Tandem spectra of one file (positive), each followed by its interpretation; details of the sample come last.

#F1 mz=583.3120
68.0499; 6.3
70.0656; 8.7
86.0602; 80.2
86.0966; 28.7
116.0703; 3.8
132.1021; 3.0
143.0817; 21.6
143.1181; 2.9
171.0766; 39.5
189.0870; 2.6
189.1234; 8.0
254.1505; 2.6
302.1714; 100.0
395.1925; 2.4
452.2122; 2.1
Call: Tentative composition C26H43N6O9+. Confidence 0.80. Observed at 6.6 min.

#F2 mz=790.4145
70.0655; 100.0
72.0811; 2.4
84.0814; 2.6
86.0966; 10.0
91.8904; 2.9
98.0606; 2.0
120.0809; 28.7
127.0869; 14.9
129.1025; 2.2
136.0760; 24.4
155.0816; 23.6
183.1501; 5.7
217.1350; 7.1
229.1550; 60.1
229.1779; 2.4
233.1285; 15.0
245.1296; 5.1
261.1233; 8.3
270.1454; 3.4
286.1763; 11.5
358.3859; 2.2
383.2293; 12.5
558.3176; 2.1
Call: Peaks explained: 229.1550 C11H21N2O3+, 70.0655 C4H8N+. Tentatively CCC(C)C(NC(=O)C1CCCN1C(=O)CNC(=O)C1CCCN1C(=O)C(Cc1ccccc1)NC(=O)C1CCCN1C(=O)C(N)Cc1ccc(O)cc1)C(=O)O or a related isomer (C41H55N7O9, [M+H]+). Confidence 0.70. Observed at 6.6 min.
Structure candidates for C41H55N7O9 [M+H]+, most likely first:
  CCC(C)C(NC(=O)C1CCCN1C(=O)CNC(=O)C1CCCN1C(=O)C(Cc1ccccc1)NC(=O)C1CCCN1C(=O)C(N)Cc1ccc(O)cc1)C(=O)O 0.70
  CC(C)CC(NC(=O)C1CCCN1C(=O)CNC(=O)C1CCCN1C(=O)C(Cc1ccccc1)NC(=O)C1CCCN1C(=O)C(N)Cc1ccc(O)cc1)C(=O)O (in silico) 0.03
  not listed 0.27

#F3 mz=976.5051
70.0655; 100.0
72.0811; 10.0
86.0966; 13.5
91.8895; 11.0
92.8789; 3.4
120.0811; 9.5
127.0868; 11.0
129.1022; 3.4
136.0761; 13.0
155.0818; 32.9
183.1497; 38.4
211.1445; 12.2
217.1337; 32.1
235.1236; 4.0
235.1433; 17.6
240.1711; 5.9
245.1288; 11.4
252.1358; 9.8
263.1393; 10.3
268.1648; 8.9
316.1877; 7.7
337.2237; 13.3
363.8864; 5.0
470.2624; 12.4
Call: Low-mass fragments fit 155.0818 C7H11N2O2+, 136.0761 C8H10NO+, 127.0868 C6H11N2O+, 120.0811 C8H10N+, 86.0966 C5H12N+, 72.0811 C4H10N+, 70.0655 C4H8N+. Often a marker: 70.0655 (proline immonium); isomers are possible. Observed at 6.5 min.

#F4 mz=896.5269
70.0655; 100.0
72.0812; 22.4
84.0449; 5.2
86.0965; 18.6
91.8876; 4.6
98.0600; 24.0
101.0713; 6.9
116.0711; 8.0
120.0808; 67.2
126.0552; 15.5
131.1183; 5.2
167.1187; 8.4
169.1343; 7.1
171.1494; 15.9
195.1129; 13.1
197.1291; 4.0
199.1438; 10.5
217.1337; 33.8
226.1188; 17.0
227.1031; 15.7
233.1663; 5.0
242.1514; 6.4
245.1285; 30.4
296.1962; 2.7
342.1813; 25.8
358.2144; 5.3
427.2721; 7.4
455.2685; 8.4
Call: Tentative composition C45H70N9O10+. Confidence 0.76. Observed at 6.5 min.

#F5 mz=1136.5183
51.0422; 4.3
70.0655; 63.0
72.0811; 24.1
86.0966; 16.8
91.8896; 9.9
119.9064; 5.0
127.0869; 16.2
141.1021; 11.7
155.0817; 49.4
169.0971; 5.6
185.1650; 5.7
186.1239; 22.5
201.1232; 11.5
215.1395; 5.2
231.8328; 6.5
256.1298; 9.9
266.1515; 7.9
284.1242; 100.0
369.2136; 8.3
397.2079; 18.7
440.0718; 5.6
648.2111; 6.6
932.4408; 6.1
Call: Low-mass fragments fit 169.0971 C8H13N2O2+, 155.0817 C7H11N2O2+, 141.1021 C7H13N2O+, 127.0869 C6H11N2O+, 86.0966 C5H12N+, 72.0811 C4H10N+, 70.0655 C4H8N+. Often a marker: 86.0966 (leucine or isoleucine immonium), 70.0655 (proline immonium); isomers are possible. Observed at 6.4 min.

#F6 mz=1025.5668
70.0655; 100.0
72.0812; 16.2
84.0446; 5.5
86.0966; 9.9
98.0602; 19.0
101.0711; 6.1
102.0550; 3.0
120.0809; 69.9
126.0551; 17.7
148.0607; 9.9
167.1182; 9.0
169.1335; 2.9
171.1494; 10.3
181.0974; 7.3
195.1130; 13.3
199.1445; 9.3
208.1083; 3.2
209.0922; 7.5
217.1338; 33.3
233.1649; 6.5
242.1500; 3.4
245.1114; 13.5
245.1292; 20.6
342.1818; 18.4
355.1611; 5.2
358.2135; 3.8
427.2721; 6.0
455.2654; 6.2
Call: Fragment formulas: 245.1292 C14H17N2O2+, 217.1338 C13H17N2O+, 120.0809 C8H10N+, 70.0655 C4H8N+. Tentative composition C50H77N10O13+. Confidence 0.75. Observed at 6.4 min.

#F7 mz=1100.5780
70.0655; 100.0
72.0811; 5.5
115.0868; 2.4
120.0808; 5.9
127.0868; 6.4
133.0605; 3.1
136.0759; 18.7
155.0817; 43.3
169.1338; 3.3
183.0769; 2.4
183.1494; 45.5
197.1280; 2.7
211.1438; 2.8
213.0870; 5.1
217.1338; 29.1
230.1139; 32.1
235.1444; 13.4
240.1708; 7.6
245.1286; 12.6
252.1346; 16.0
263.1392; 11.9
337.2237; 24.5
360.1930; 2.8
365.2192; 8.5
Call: Fragments: 183.1494 C10H19N2O+, 155.0817 C7H11N2O2+, 70.0655 C4H8N+. Tentatively CCC(C)C(NC(=O)C1CCCN1C(=O)CNC(=O)C1CCCN1C(=O)C(Cc1ccccc1)NC(=O)C1CCCN1C(=O)C(Cc1ccc(O)cc1)NC(=O)C(N)C(C)C)C(=O)N1CCCC1C(=O)NC(CC(N)=O)C(=O)O or a related isomer (C55H77N11O13, [M+H]+). Class: Carboxylic acids and derivatives. Confidence 0.56. Observed at 6.6 min.
Structure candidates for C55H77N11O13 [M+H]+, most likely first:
  CCC(C)C(NC(=O)C1CCCN1C(=O)CNC(=O)C1CCCN1C(=O)C(Cc1ccccc1)NC(=O)C1CCCN1C(=O)C(Cc1ccc(O)cc1)NC(=O)C(N)C(C)C)C(=O)N1CCCC1C(=O)NC(CC(N)=O)C(=O)O 0.56
  not listed 0.44

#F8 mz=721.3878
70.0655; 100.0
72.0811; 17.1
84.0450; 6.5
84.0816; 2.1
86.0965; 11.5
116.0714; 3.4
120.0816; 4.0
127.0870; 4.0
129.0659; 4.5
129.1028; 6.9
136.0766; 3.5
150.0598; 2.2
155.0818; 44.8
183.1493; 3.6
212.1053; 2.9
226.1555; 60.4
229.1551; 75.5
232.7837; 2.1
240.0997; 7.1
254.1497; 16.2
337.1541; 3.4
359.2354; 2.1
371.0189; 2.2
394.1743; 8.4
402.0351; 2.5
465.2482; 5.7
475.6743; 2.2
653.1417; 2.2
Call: Fragment formulas: 229.1551 C11H21N2O3+, 70.0655 C4H8N+. Tentative composition C33H53N8O10+. Confidence 0.63. Observed at 6.2 min.

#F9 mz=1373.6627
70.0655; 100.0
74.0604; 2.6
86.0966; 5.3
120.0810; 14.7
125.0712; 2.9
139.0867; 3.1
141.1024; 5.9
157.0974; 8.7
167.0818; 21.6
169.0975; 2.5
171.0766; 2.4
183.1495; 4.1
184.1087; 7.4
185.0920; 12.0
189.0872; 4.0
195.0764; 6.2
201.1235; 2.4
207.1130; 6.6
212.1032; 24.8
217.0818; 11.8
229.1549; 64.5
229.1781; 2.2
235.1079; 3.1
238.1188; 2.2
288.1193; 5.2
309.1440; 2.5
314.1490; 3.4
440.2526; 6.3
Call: Low-mass fragments fit 167.0818 C8H11N2O2+, 157.0974 C7H13N2O2+, 141.1024 C7H13N2O+, 120.0810 C8H10N+, 86.0966 C5H12N+, 70.0655 C4H8N+. Often a marker: 70.0655 (proline immonium); isomers are possible. Observed at 6.6 min.

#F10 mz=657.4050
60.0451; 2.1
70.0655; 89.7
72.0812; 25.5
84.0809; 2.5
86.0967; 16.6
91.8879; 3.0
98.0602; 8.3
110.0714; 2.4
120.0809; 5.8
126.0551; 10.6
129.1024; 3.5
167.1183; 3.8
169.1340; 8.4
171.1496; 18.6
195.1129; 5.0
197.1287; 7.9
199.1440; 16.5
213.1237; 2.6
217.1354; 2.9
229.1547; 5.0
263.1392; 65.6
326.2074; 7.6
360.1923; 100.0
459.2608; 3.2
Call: Low-mass fragments fit 171.1496 C9H19N2O+, 169.1340 C9H17N2O+, 126.0551 C6H8NO2+, 120.0809 C8H10N+, 98.0602 C5H8NO+, 86.0967 C5H12N+, 72.0812 C4H10N+, 70.0655 C4H8N+. Often a marker: 86.0967 (leucine or isoleucine immonium), 70.0655 (proline immonium); isomers are possible. Observed at 6.3 min.

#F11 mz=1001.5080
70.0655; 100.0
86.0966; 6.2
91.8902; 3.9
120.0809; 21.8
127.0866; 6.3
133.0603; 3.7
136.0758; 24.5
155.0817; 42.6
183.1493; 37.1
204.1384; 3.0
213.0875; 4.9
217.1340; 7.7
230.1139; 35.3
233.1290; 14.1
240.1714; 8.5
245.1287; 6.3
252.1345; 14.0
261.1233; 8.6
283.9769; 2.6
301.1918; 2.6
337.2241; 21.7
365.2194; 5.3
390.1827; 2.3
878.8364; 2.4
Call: Fragment formulas: 183.1493 C10H19N2O+, 155.0817 C7H11N2O2+, 70.0655 C4H8N+. Tentatively CCC(C)C(NC(=O)C1CCCN1C(=O)CNC(=O)C1CCCN1C(=O)C(Cc1ccccc1)NC(=O)C1CCCN1C(=O)C(N)Cc1ccc(O)cc1)C(=O)N1CCCC1C(=O)NC(CC(N)=O)C(=O)O or a related isomer (C50H68N10O12, [M+H]+). Confidence 0.51. Observed at 6.3 min.
Structure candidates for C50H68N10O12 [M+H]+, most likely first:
  CCC(C)C(NC(=O)C1CCCN1C(=O)CNC(=O)C1CCCN1C(=O)C(Cc1ccccc1)NC(=O)C1CCCN1C(=O)C(N)Cc1ccc(O)cc1)C(=O)N1CCCC1C(=O)NC(CC(N)=O)C(=O)O 0.41
  not listed 0.59

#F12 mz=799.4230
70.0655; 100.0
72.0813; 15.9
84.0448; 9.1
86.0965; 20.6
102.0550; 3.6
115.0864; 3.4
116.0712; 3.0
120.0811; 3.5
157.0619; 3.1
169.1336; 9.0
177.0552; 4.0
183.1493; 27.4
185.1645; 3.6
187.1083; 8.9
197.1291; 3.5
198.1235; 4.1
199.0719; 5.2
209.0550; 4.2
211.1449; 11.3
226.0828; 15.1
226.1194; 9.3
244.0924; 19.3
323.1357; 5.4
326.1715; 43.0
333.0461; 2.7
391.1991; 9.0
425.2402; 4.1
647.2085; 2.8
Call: Low-mass fragments fit 169.1336 C9H17N2O+, 86.0965 C5H12N+, 84.0448 C4H6NO+, 72.0813 C4H10N+, 70.0655 C4H8N+. Often a marker: 86.0965 (leucine or isoleucine immonium), 70.0655 (proline immonium); isomers are possible. Observed at 6.5 min.

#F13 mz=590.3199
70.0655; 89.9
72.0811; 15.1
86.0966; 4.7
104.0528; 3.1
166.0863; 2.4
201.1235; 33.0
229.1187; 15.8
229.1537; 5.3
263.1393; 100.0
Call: Fragment formulas: 263.1393 C14H19N2O3+, 229.1187 C10H17N2O4+, 201.1235 C9H17N2O3+, 86.0966 C5H12N+, 72.0811 C4H10N+, 70.0655 C4H8N+. Tentatively CC(C)CC(N)C(=O)NC(C(=O)NC(Cc1ccccc1)C(=O)N1CCCC1C(=O)NC(CC(=O)O)C(=O)O)C(C)C or a related isomer (C29H43N5O8, [M+H]+). Confidence 0.51. Observed at 6.5 min.

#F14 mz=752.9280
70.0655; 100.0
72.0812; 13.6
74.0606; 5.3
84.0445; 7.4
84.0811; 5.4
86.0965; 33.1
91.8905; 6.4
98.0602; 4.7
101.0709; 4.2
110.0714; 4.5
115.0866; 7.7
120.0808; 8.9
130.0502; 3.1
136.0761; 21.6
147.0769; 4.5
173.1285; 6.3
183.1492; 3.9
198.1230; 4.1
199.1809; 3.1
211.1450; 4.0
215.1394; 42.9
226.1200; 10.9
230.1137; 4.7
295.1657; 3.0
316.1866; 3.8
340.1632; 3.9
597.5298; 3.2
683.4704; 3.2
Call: Low-mass fragments fit 173.1285 C8H17N2O2+, 136.0761 C8H10NO+, 120.0808 C8H10N+, 115.0866 C5H11N2O+, 86.0965 C5H12N+, 84.0445 C4H6NO+, 72.0812 C4H10N+, 70.0655 C4H8N+. Often a marker: 136.0761 (tyrosine immonium), 86.0965 (leucine or isoleucine immonium), 70.0655 (proline immonium); isomers are possible. Observed at 6.5 min.

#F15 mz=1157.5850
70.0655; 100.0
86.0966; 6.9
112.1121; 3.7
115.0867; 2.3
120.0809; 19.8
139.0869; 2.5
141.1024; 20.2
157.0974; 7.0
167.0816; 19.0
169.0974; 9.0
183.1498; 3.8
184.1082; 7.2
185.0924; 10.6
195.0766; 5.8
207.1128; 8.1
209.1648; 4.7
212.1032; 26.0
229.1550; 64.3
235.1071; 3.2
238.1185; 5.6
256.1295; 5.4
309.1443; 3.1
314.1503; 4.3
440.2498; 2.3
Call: Tentative composition C53H81N12O17+. Confidence 0.63. Observed at 6.5 min.

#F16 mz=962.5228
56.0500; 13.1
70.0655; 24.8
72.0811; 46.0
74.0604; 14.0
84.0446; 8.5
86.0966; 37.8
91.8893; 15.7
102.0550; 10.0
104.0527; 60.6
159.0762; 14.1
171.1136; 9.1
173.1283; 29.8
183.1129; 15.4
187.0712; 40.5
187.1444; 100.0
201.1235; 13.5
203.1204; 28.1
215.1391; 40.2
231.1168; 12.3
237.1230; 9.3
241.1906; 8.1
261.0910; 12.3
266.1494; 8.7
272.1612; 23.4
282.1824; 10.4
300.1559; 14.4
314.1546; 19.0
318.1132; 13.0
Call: Ion C42H76N9O14S+, likely [M+H]+ of C42H75N9O14S; structure open. Confidence 0.71. Observed at 6.7 min.

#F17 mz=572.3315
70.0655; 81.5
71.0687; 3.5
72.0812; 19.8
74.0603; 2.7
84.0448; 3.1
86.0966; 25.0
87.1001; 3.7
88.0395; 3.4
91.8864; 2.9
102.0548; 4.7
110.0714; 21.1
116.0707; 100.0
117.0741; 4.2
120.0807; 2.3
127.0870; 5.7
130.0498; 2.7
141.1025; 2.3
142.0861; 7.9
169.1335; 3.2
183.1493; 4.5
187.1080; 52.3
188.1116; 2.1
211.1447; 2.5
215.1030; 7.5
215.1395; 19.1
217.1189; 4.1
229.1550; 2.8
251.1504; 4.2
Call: Low-mass fragments fit 142.0861 C7H12NO2+, 127.0870 C6H11N2O+, 116.0707 C5H10NO2+, 110.0714 C5H8N3+, 86.0966 C5H12N+, 72.0812 C4H10N+, 70.0655 C4H8N+. Often a marker: 110.0714 (histidine immonium), 86.0966 (leucine or isoleucine immonium), 70.0655 (proline immonium); isomers are possible. Formula candidates: C26H46N5O9+ (92% of fragment height). Observed at 6.7 min.

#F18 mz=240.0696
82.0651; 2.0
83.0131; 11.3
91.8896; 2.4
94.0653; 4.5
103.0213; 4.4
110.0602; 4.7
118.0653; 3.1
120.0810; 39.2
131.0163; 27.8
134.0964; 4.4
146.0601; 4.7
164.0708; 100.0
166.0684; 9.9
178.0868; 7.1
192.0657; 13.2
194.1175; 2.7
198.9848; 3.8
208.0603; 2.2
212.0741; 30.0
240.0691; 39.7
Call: Mass differences fit CO to 212.0741, CH4S to 192.0657. Peaks explained: 212.0741 C10H14NO2S+, 164.0708 C9H10NO2+, 120.0810 C8H10N+. Tentative composition C11H14NO3S+. Confidence 0.58. Observed at 6.4 min.
Structure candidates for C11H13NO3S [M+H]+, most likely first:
  CSCCC1C(=O)OCc2ccc(C=O)n21 0.10
  not listed 0.90

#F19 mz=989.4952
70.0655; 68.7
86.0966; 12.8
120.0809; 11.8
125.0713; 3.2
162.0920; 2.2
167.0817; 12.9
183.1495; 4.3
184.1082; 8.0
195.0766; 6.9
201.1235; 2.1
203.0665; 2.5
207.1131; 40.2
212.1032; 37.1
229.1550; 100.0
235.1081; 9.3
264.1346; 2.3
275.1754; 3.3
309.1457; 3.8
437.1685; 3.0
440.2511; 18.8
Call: Main product ions: 229.1550 C11H21N2O3+, 207.1131 C11H15N2O2+, 70.0655 C4H8N+. Tentative composition C45H69N10O15+. Confidence 0.81. Observed at 6.2 min.

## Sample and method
Sample origin: Bacteroides thetaiotaomicron
Acquired on: Q Exactive
This injection: treatment: Fries extract; method: C18 reverse phase, positive mode, Q Exactive; strain: VPI-5482; extract: C18 SPE, methanol-water (1:1); medium: PSB; time: 0 h
Data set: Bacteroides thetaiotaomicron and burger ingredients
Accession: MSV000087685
